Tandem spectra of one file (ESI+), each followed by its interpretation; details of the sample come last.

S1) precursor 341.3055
57.0709 <1000> (C4H9+)
81.0707 <860> (C6H9+)
270.1434 <686>
97.1018 <648> (C7H13+)
75.8945 <607>
85.1021 <599> (C6H13+)
109.1015 <596> (C8H13+)
68.9390 <522>
64.0802 <509>
ID: The ion is C21H41O3+. The spectrum may be mixed. It comes off at 1.5 min. Energy setting: 30.

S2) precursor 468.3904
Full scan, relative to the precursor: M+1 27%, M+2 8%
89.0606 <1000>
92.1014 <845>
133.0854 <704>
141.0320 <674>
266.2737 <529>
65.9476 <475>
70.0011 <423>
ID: The ion is C24H54NO7+. A better scan would help confirm this. It comes off at 1.5 min. Energy setting: 30.

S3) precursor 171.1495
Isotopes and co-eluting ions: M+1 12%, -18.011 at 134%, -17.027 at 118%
171.1495 <1000> (C9H19N2O+ (precursor))
89.0716 <715> (C3H9N2O+ (loss of C6H10))
72.0452 <410> (C3H6NO+ (loss of C6H13N))
111.0810 <178> (C7H11O+ (loss of C2H8N2))
83.0863 <173> (C6H11+ (loss of C3H8N2O))
73.0293 <108>
125.0964 <106> (C8H13O+ (loss of CH6N2))
107.0865 <101> (C8H11+ (loss of CH8N2O))
93.0707 <95> (C7H9+ (loss of C2H10N2O))
92.1051 <89>
57.0709 <74> (C4H9+ (loss of C5H10N2O))
69.0708 <73> (C5H9+ (loss of C4H10N2O))
55.0549 <68> (C4H7+ (loss of C5H12N2O))
135.0452 <66>
ID: Tentatively 3-Cyclohexyl-1,1-dimethylurea, CN(C)C(=O)NC1CCCCC1 (C9H18N2O, [M+H]+). It comes off at 1.5 min. Energy setting: 30.
Candidates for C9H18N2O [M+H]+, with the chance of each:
- 3-Cyclohexyl-1,1-dimethylurea, CN(C)C(=O)NC1CCCCC1, p=0.63
- not listed, p=0.37

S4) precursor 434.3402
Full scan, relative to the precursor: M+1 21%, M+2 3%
434.3408 <1000> (C23H49NO4P+ (precursor))
86.0972 <693> (C5H12N+)
125.0001 <586> (C2H6O4P+)
184.0738 <466> (C5H15NO4P+)
59.0613 <159>
323.3154 <150>
95.9306 <148>
146.0421 <140>
60.0816 <139> (C3H10N+)
ID: C23H49NO4P+; most likely C23H48NO4P as [M+H]+. No structure assigned. It comes off at 1.6 min. Energy setting: 30.
Candidates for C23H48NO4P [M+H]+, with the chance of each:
- oleylphosphocholine, CCCCCCCCC=CCCCCCCCCOP(=O)([O-])OCC[N+](C)(C)C, p=0.30
- not listed, p=0.70

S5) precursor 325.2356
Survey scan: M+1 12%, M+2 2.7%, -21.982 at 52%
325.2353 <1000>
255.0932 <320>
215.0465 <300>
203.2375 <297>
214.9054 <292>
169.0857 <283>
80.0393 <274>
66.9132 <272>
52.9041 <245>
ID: The ion is C17H34NaO4+. This ion alone may not settle the call. Some main peaks are unassigned, so the spectrum may be mixed. It comes off at 1.6 min. Energy setting: 30.

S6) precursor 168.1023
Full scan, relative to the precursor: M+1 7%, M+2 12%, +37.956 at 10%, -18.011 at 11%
109.0653 <1000> (C7H9O+ (loss of C2H5NO))
168.1017 <869> (C9H14NO2+ (precursor))
126.0916 <730> (C7H12NO+ (loss of C2H2O))
123.0811 <433> (C8H11O+ (loss of CH3NO))
92.1014 <188>
151.0754 <157> (C9H11O2+ (loss of NH3))
81.0705 <105> (C6H9+ (loss of C3H5NO2))
150.0276 <104>
78.9796 <85>
138.9622 <76>
60.9640 <71>
ID: C9H14NO2+; most likely C9H13NO2 as [M+H]+. No structure assigned. It comes off at 1.6 min. Energy setting: 30.
Candidates, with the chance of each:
- Azaspirodecanedione, O=C1CC2(CCCC2)CC(=O)N1 as [M+H]+, p=0.48
- p-Tolyl acetate, CC(=O)Oc1ccc(C)cc1 as [M+NH4]+, p=0.12
- o-Tolyl acetate, CC(=O)Oc1ccccc1C as [M+NH4]+, p=0.04
- not listed, p=0.36

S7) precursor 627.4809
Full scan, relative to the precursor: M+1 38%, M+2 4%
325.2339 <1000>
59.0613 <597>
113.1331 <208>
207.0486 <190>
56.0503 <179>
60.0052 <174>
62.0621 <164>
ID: The ion is C34H68NaO8+. This ion alone may not settle the call. It comes off at 1.6 min. Energy setting: 30.

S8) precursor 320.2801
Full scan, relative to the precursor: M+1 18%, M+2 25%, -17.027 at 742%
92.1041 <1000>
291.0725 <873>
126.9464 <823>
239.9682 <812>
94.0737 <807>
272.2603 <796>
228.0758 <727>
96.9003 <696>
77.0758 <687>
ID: Tentative composition C17H38NO4+. Some main peaks are unassigned, so the spectrum may be mixed. It comes off at 1.6 min. Energy setting: 30.

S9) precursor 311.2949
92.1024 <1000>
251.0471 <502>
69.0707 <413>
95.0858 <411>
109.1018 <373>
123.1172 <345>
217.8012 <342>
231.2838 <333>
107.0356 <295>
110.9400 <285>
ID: The ion is C20H39O2+. A better scan would help confirm this. Some main peaks are unassigned, so the spectrum may be mixed. The spectrum may be mixed. It comes off at 1.6 min. Energy setting: 30.

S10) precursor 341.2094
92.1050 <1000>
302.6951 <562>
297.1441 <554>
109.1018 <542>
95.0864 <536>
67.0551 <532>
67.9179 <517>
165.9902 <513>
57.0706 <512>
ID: The ion is C17H34KO4+. This ion alone may not settle the call. The spectrum may be mixed. It comes off at 1.6 min. Energy setting: 30.

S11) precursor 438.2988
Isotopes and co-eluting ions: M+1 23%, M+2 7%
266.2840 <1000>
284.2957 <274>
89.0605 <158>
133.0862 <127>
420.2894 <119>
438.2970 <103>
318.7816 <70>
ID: The ion is C21H45NO6P+. It comes off at 1.7 min. Energy setting: 30.

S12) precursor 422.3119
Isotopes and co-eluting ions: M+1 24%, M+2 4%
109.1020 <1000> (C8H13+)
229.1440 <924> (C12H21O4+ (loss of C9H23NO3))
95.0862 <656> (C7H11+)
257.1747 <592>
81.0706 <577> (C6H9+)
83.0863 <544> (C6H11+)
67.0552 <490> (C5H7+)
55.0552 <462> (C4H7+)
97.1018 <453> (C7H13+)
92.1035 <389>
69.0706 <368> (C5H9+)
243.1597 <338>
57.0708 <254> (C4H9+)
85.0657 <253> (C5H9O+)
121.1021 <236> (C9H13+)
139.1116 <217> (C9H15O+)
285.2042 <209>
93.0704 <203> (C7H9+)
173.1171 <202>
271.1920 <202>
125.0967 <197> (C8H13O+)
107.0862 <196> (C8H11+)
ID: Tentative composition C21H44NO7+. The call may need more than this one scan. It comes off at 1.7 min. Energy setting: 30.

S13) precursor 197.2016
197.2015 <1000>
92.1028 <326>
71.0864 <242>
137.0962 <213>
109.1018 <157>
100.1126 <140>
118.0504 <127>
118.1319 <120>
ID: Tentative composition C12H25N2+. A better scan would help confirm this. The spectrum may be mixed. It comes off at 1.7 min. Energy setting: 30.

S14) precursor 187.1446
145.0974 <1000> (C6H13N2O2+ (loss of C3H6))
60.0817 <224> (C3H10N+ (loss of C6H9NO2))
92.1020 <102>
109.0657 <99> (C7H9O+ (loss of C2H10N2O))
187.1467 <89> (C9H19N2O2+ (precursor))
82.0034 <87>
131.1035 <85>
177.9632 <83>
123.0202 <80>
58.0786 <72>
ID: Tentative composition C9H19N2O2+. The spectrum may be mixed. It comes off at 1.7 min. Energy setting: 30.

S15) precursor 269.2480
92.1022 <1000>
83.0861 <783> (C6H11+ (loss of C11H22O2))
109.1015 <748> (C8H13+ (loss of C9H20O2))
95.0862 <543> (C7H11+ (loss of C10H22O2))
123.1172 <518> (C9H15+ (loss of C8H18O2))
69.0708 <502> (C5H9+)
122.9672 <498>
249.1811 <497>
94.9030 <494>
104.0336 <483>
121.1018 <444> (C9H13+ (loss of C8H20O2))
68.9162 <404>
ID: Tentative composition C17H33O2+. The spectrum may be mixed. It comes off at 1.7 min. Energy setting: 30.
Candidates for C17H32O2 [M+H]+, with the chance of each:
- 9Z-Pentadecenyl acetate, CCCCCC=CCCCCCCCCOC(C)=O, p=0.16
- 10Z-Pentadecenyl acetate, CCCCC=CCCCCCCCCCOC(C)=O, p=0.10
- 12Z-Pentadecenyl acetate, CCC=CCCCCCCCCCCCOC(C)=O, p=0.03
- not listed, p=0.71

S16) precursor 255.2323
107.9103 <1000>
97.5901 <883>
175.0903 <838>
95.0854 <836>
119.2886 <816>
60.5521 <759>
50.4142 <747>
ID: The ion is C16H31O2+. A better scan would help confirm this. Some main peaks are unassigned, so the spectrum may be mixed. The spectrum may be mixed. It comes off at 1.7 min. Energy setting: 30.

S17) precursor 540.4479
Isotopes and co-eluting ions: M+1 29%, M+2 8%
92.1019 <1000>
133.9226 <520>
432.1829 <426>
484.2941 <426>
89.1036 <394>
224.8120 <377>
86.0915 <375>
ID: Tentative composition C28H62NO8+. A better scan would help confirm this. Some main peaks are unassigned, so the spectrum may be mixed. It comes off at 1.8 min. Energy setting: 30.

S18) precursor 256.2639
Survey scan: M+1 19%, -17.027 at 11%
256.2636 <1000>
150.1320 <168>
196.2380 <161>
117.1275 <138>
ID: Tentative composition C16H34NO+. Possibly formed in the source. It comes off at 1.8 min. Energy setting: 30.

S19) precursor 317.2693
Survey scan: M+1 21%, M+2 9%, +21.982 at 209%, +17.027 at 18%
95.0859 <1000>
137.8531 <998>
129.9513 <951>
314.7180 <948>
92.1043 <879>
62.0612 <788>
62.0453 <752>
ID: Tentative composition C18H37O4+. Some main peaks are unassigned, so the spectrum may be mixed. It comes off at 1.8 min. Energy setting: 30.

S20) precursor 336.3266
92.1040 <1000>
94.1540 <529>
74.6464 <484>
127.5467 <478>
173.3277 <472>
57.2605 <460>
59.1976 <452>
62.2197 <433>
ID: Tentative composition C22H42NO+. A better scan would help confirm this. Some main peaks are unassigned, so the spectrum may be mixed. The spectrum may be mixed. It comes off at 1.8 min. Energy setting: 30.

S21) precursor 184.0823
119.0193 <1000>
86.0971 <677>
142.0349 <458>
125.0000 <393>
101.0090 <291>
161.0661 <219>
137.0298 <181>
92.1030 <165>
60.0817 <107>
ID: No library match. No confident formula. Losses from the precursor: C3H6 to 142.0349. The spectrum may be mixed. It comes off at 1.8 min. Energy setting: 30.

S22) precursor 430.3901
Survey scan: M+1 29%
311.2954 <1000> (C20H39O2+ (loss of C5H13NO2))
88.1130 <205> (C5H14N+)
430.3893 <152> (C25H52NO4+ (precursor))
92.1015 <144>
92.1061 <92>
83.8668 <91>
167.0114 <82>
ID: Tentative composition C25H52NO4+. A better scan would help confirm this. It comes off at 1.8 min. Energy setting: 30.

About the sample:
Species: Homo sapiens
Acquired on: Thermo Q Exactive Orbitrap
Sample metadata: material: melanoma cells; extract: methanol; strain: A375; method: positive ion mode, C18 reversed phase; chromatography: Reversed phase; Phenomenex Kinetex C18 (30 x 2.1mm,1.7 um)
Title: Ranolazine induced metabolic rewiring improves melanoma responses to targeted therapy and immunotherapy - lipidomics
